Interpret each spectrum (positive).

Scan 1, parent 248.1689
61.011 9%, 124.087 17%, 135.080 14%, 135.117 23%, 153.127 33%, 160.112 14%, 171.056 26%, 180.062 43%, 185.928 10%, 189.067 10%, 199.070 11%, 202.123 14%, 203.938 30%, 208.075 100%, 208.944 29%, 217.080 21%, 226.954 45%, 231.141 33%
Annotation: Unknown. Elutes at 199 s.

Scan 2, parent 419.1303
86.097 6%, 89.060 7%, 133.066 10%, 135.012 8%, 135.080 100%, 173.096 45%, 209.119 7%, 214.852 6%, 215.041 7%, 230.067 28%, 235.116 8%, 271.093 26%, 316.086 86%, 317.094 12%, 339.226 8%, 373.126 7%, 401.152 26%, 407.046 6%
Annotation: By mass alone: 89.060 C4H9O2+, 86.097 C5H12N+. Candidate ion formulas, none certain: C16H23N2O11+ (70% of fragment height); C17H27N2O6S2+ (74% of fragment height). Top candidate: [M+H]+ of C16H22N2O11. Elutes at 200 s.

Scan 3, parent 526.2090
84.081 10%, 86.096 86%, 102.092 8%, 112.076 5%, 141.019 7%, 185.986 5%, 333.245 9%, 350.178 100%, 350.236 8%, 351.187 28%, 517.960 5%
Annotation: Mass differences fit C6H8O6 to 350.178. By mass alone: 102.092 C5H12NO+, 86.096 C5H12N+, 84.081 C5H10N+. Elutes at 202 s.

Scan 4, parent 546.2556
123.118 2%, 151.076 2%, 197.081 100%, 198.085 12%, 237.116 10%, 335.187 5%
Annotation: Tentative composition C25H40NO12+. This spectrum alone may not be enough to confirm it. Estimated probability 0.64. Elutes at 203 s.

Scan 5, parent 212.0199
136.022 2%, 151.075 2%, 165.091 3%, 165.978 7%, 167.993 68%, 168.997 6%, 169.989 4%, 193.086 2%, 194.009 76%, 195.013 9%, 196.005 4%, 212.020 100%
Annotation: Mass differences fit H2O to 194.009. [M+H]+ of C9H9NOS2, probably 2-(1,3-benzothiazol-2-ylsulfanyl)ethanol, OCCSc1nc2ccccc2s1. Likely class: Benzothiazoles. Estimated probability 0.78. Elutes at 204 s.
Ranked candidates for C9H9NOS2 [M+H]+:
  78% 2-(1,3-benzothiazol-2-ylsulfanyl)ethanol, OCCSc1nc2ccccc2s1
  22% something else

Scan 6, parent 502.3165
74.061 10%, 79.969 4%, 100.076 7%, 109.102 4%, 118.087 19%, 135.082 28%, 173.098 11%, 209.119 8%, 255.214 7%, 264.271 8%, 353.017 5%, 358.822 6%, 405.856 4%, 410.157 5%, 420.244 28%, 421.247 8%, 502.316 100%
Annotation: By mass alone: 109.102 C8H13+, 100.076 C5H10NO+, 74.061 C3H8NO+. Elutes at 206 s.

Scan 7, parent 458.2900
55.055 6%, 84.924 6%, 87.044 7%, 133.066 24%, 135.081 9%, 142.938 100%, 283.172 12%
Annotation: Ion formula C27H40NO5+; adduct and structure open. A better scan would help confirm this. Some main peaks are unassigned, so the spectrum may be mixed. Elutes at 207 s.

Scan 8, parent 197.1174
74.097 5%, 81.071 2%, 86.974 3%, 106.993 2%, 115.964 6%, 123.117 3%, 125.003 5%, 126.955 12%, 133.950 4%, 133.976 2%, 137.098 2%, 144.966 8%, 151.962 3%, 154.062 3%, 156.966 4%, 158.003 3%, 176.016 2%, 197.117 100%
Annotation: Mass differences fit C2H2O3 to 123.117. Tentative composition C11H17O3+. Elutes at 209 s.

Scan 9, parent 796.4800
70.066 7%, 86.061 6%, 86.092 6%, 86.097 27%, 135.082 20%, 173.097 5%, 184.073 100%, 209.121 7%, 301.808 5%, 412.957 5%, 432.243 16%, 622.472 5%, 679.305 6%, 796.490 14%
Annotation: By mass alone: 86.097 C5H12N+, 86.061 C4H8NO+, 70.066 C4H8N+. Elutes at 210 s.

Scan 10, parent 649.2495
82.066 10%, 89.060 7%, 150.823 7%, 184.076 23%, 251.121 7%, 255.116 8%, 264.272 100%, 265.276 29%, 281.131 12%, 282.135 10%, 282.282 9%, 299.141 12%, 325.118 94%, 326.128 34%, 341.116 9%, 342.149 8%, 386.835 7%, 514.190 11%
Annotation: By mass alone: 89.060 C4H9O2+, 82.066 C5H8N+. Elutes at 211 s.

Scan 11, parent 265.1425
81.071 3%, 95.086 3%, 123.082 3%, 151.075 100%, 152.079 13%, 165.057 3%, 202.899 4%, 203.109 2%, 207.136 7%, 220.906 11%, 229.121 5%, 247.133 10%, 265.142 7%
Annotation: [M+H]+ of C15H20O4; best candidate, uncertain: Gamma-CEHC, Cc1c(O)cc2c(c1C)OC(C)(CCC(=O)O)CC2. Likely class: Benzopyrans. Estimated probability 0.53. Elutes at 215 s.
Ranked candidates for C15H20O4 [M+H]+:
  53% Gamma-CEHC, Cc1c(O)cc2c(c1C)OC(C)(CCC(=O)O)CC2
  19% Cc1cc(O)c(C)c2c1OC(C)(CCC(=O)O)CC2
  14% Cc1cc2c(c(C)c1O)CC(CC(=O)O)C(C)(C)O2
  5% Cc1cc2c(c(C)c1O)CCC(C)(CCC(=O)O)O2
  9% something else

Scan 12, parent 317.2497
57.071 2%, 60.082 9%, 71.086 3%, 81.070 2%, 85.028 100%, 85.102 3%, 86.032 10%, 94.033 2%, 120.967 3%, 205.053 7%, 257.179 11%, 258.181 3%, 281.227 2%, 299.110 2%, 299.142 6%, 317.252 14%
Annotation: By mass alone: 85.028 C4H5O2+, 60.082 C3H10N+. Candidate ion formulas, none certain: C18H37O2S+ (45% of fragment height). Elutes at 221 s.

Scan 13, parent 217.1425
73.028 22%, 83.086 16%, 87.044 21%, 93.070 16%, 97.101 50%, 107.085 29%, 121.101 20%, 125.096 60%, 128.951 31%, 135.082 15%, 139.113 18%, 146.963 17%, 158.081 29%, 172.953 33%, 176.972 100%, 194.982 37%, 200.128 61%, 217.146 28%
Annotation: Ion formula C11H21O4+; adduct and structure open. A better scan would help confirm this. Some main peaks are unassigned, so the spectrum may be mixed. Elutes at 231 s.

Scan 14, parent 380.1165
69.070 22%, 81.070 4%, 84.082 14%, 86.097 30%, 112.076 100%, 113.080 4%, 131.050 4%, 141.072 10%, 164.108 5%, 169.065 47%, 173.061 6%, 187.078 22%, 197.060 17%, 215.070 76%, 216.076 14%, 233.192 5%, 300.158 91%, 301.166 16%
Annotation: Mass differences fit SO3 to 300.158. Likely formula C18H21NO6S ([M+H]+, ion C18H22NO6S+). Estimated probability 0.71. Elutes at 235 s.
Ranked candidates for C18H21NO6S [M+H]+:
  5% O=C(C=CC=CC=Cc1ccc(OS(=O)(=O)O)c(O)c1)N1CCCCC1 (in silico)
  5% O=C(C=CC=CC=Cc1ccc(O)c(OS(=O)(=O)O)c1)N1CCCCC1 (in silico)
  90% something else

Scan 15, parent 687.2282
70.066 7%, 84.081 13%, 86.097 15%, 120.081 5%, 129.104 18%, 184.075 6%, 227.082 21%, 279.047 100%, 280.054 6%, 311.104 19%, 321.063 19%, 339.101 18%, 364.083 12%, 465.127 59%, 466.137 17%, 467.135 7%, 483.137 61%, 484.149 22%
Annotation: Mass differences fit C8H13NO5 to 484.149. By mass alone: 86.097 C5H12N+, 84.081 C5H10N+, 70.066 C4H8N+. Candidate ion formulas, none certain: C38H36N2NaO9+ (95% of fragment height). Elutes at 235 s.

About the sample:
Organism or sample type: Homo sapiens
Instrument: Q Exactive
Preparation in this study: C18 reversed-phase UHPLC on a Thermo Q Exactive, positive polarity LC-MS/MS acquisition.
Method: C18 RP-UHPLC, positive mode, Q Exactive
Material: blood plasma
Dataset: ONR HumanStudy
